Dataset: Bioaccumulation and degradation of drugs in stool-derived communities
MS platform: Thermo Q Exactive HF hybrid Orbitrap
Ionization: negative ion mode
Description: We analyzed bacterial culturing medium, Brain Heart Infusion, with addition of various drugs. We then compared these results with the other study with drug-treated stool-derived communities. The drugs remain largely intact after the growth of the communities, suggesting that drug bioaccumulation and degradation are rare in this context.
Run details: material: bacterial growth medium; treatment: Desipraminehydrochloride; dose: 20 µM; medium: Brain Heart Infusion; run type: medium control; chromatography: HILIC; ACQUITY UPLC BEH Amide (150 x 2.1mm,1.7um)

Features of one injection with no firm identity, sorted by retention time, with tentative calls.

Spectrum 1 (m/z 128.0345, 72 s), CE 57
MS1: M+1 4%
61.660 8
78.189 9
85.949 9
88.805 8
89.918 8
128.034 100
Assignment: Tentative composition C5H6NO3-. Another ion of the same compound would help confirm this.

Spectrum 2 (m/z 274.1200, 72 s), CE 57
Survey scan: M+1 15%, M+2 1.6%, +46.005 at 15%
71.024 4 C2H3N2O-
99.019 5 C3H3N2O2-
111.019 12 C4H3N2O2-
112.027 7
124.027 41
127.049 4 C5H7N2O2-
146.061 5 C9H8NO-
158.061 5 C10H8NO-
160.076 4 C10H10NO-
183.065 6
188.107 4 C12H14NO- (loss of C2H2N2O2)
197.072 4 C12H9N2O- (loss of C2H7NO2)
203.082 47 C11H11N2O2- (loss of C3H5NO)
215.082 30 C12H11N2O2- (loss of C2H5NO)
231.113 9 C13H15N2O2- (loss of HNCO)
249.012 4
253.957 4
274.120 100 precursor
Assignment: [M-H]- of C14H17N3O3; probably Cyclo(S-Phe-S-Gln), NC(=O)CCC1NC(=O)C(Cc2ccccc2)NC1=O or a near isomer. Class: Carboxylic acids and derivatives. Confidence 0.70.
Possible structures for C14H17N3O3 [M-H]- (probability): Cyclo(S-Phe-S-Gln), NC(=O)CCC1NC(=O)C(Cc2ccccc2)NC1=O, p=0.70; not listed, p=0.30

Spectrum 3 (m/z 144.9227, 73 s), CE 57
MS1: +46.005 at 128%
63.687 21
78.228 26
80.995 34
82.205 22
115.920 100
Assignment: Reads as metal adduct ion. This scan alone may not settle the call. Confidence 0.74.

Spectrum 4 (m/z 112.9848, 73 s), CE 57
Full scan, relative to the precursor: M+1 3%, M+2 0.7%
68.995 100 CF3- (loss of CO2)
112.985 4 precursor
Assignment: Likely Trifluoroacetic acid, O=C(O)C(F)(F)F (C2HF3O2, [M-H]-). Class: Carboxylic acids and derivatives. This scan alone may not settle the call. Confidence 0.78.
Possible structures for C2HF3O2 [M-H]- (probability): Trifluoroacetic acid, O=C(O)C(F)(F)F, p=0.78; not listed, p=0.22

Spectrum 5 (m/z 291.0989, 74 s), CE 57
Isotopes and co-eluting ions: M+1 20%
78.918 4
88.040 31 C3H6NO2-
112.021 4
116.050 9 C8H6N-
130.065 7 C9H8N-
131.037 16
132.045 10 C8H6NO-
132.081 7 C9H10N-
175.087 7 C10H11N2O-
203.119 32 C12H15N2O- (loss of C2O4)
247.109 46 C13H15N2O3- (loss of CO2)
263.215 5
291.099 100 precursor
Assignment: Tentative composition C14H15N2O5-. Confidence 0.56.

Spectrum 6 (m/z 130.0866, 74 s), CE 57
88.040 100 C3H6NO2- (loss of C3H6)
130.087 27 precursor
Assignment: Ion C6H12NO2-, likely [M-H]- of C6H13NO2; structure open. Class: Carboxylic acids and derivatives. This scan alone may not settle the call. Confidence 0.92. The spectrum may be mixed.
Possible structures for C6H13NO2 [M-H]- (probability): 2-(propan-2-ylamino)propanoic acid, CC(C)NC(C)C(=O)O, p=0.38; 2-(propylamino)propanoic acid, CCCNC(C)C(=O)O, p=0.04; not listed, p=0.58

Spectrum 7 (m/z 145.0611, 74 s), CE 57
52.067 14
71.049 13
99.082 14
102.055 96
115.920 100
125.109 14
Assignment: Tentative composition C5H9N2O3-. Much of the strong signal is not assigned to this ion. The spectrum may be mixed.

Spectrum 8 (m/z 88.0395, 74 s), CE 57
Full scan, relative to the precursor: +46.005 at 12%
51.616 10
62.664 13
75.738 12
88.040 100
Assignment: Tentative composition C3H6NO2-. May be an in-source fragment.

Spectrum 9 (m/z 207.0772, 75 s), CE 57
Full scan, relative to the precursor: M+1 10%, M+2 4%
72.008 8 C2H2NO2-
78.918 10
79.956 5
80.916 18
80.964 19
147.045 32 C9H7O2- (*C(Cc1ccccc1)C(=O)O)
164.071 100 C9H10NO2- (loss of HNCO)
Assignment: Likely N-carbamoylphenylalanine, NC(=O)NC(Cc1ccccc1)C(=O)O (C10H12N2O3, [M-H]-). Class: Carboxylic acids and derivatives. Confidence 0.77.
Possible structures for C10H12N2O3 [M-H]- (probability): N-carbamoylphenylalanine, NC(=O)NC(Cc1ccccc1)C(=O)O, p=0.77; not listed, p=0.23

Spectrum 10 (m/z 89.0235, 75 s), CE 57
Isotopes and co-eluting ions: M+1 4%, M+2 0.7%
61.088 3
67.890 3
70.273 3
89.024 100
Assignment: Composition C3H5O3-; not identified further. This scan alone may not settle the call.

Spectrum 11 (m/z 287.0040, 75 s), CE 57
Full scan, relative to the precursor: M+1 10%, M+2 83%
76.989 5
78.918 100 Br-
116.995 6
137.074 5
Assignment: Tentatively Propallylonal, C=C(Br)CC1(C(C)C)C(=O)NC(=O)NC1=O (C10H13BrN2O3, [M-H]-). This scan alone may not settle the call. Confidence 0.61.
Possible structures for C10H13BrN2O3 [M-H]- (probability): Propallylonal, C=C(Br)CC1(C(C)C)C(=O)NC(=O)NC1=O, p=0.61; not listed, p=0.39

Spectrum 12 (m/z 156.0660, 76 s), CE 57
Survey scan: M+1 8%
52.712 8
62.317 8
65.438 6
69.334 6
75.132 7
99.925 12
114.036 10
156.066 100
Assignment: Tentative composition C7H10NO3-. This scan alone may not settle the call.

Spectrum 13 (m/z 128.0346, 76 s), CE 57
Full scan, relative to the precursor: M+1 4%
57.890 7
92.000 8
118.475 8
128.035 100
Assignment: Tentative composition C5H6NO3-. Another ion of the same compound would help confirm this.

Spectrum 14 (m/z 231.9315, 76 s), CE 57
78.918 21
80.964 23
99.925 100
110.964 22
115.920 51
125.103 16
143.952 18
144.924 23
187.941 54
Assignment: Reads as inorganic or metal-containing ion. Confidence 0.80.

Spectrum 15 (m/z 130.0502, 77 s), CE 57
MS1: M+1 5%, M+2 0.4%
88.040 100 C3H6NO2- (loss of C2H2O)
130.050 5 precursor
Assignment: Composition C5H8NO3-; not identified further. This scan alone may not settle the call. Confidence 0.97.
Possible structures for C5H9NO3 [M-H]- (probability): N-acetylalanine, CC(=O)NC(C)C(=O)O, p=0.19; not listed, p=0.81

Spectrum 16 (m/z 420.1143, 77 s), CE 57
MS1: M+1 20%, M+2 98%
78.918 100 Br-
261.791 8
337.928 9
340.186 29 C17H22N7O- (loss of HBr)
Assignment: Tentative composition C17H23BrN7O-. This scan alone may not settle the call. Confidence 0.80.

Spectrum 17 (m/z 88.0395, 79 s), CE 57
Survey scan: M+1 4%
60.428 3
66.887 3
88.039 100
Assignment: Tentative composition C3H6NO2-. May be an in-source fragment.

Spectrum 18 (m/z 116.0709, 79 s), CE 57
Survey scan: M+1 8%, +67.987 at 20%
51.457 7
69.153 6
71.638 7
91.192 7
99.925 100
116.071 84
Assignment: Composition C5H10NO2-; not identified further. This scan alone may not settle the call.

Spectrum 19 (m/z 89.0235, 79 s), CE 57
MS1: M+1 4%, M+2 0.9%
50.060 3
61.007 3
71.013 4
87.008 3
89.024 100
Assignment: Tentative composition C3H5O3-. May be an in-source fragment.

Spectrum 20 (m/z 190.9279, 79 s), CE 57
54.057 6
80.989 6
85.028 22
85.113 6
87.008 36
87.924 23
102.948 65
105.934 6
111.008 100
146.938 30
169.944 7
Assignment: Reads as inorganic or metal-containing ion. Confidence 0.80. The spectrum may be mixed.

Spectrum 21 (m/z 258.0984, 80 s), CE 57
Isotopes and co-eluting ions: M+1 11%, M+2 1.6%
79.072 5
84.044 11 C4H6NO-
128.071 59 C6H10NO2-
129.055 6 C6H9O3-
170.118 7 C9H16NO2- (loss of C2O4)
214.108 100 C10H16NO4- (loss of CO2)
221.842 10
240.087 14 C11H14NO5- (loss of H2O)
258.098 71 precursor
Assignment: Tentative composition C11H16NO6-. Confidence 0.52.
Possible structures for C11H17NO6 [M-H]- (probability): 2-(oxane-2-carbonylamino)pentanedioic acid, O=C(O)CCC(NC(=O)C1CCCCO1)C(=O)O, p=0.05; O=C(O)CCC(C(=O)O)N1CCCCC1C(=O)O (in silico), p=0.04; 2-[(2-methyloxolane-2-carbonyl)amino]pentanedioic acid, CC1(C(=O)NC(CCC(=O)O)C(=O)O)CCCO1, p=0.04; not listed, p=0.87

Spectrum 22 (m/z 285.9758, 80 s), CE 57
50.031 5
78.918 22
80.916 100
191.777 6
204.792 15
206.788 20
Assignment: Reads as inorganic or metal-containing ion. Confidence 0.80.

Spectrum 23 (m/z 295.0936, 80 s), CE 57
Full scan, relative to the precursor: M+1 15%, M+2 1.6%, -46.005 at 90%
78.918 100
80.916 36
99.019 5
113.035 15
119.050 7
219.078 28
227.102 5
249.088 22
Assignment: Tentative composition C13H15N2O6-.

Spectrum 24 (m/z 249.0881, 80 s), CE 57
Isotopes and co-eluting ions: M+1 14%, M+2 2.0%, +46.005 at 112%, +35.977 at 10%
78.918 30
83.024 7 C3H3N2O-
84.008 10 C3H2NO2-
85.040 5 C3H5N2O-
99.019 19 C3H3N2O2-
110.011 8
111.019 11 C4H3N2O2-
113.035 39 C4H5N2O2-
119.049 27 C8H7O-
159.055 5 C9H7N2O- (loss of C3H6O3)
219.077 100 C11H11N2O3- (loss of CH2O)
249.087 6 precursor
Assignment: [M-H]- of C12H14N2O4; probably Cyclo-(D-seryl-tyrosyl), O=C1NC(Cc2ccc(O)cc2)C(=O)NC1CO or a near isomer. Class: Carboxylic acids and derivatives. Confidence 0.75.
Possible structures for C12H14N2O4 [M-H]- (probability): Cyclo-(D-seryl-tyrosyl), O=C1NC(Cc2ccc(O)cc2)C(=O)NC1CO, p=0.75; not listed, p=0.25

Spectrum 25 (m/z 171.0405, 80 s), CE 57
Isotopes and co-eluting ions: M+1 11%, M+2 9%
76.950 8
82.922 8
87.958 7
100.040 100 C4H6NO2- (loss of C2HNO2)
128.034 11 C5H6NO3- (loss of HNCO)
138.062 9
141.946 10
Assignment: Ion C6H7N2O4-, likely [M-H]- of C6H8N2O4; structure open. Confidence 0.88.
Possible structures for C6H8N2O4 [M-H]- (probability): hydantoin-5-propionic acid, O=C(O)CCC1NC(=O)NC1=O, p=0.33; [methyl-[(Z)-4-oxobut-2-enoyl]amino] carbamate, CN(OC(N)=O)C(=O)C=CC=O, p=0.04; 5-ethyl-5-hydroxy-2,4-dioxoimidazolidine-1-carbaldehyde, CCC1(O)C(=O)NC(=O)N1C=O, p=0.04; not listed, p=0.59
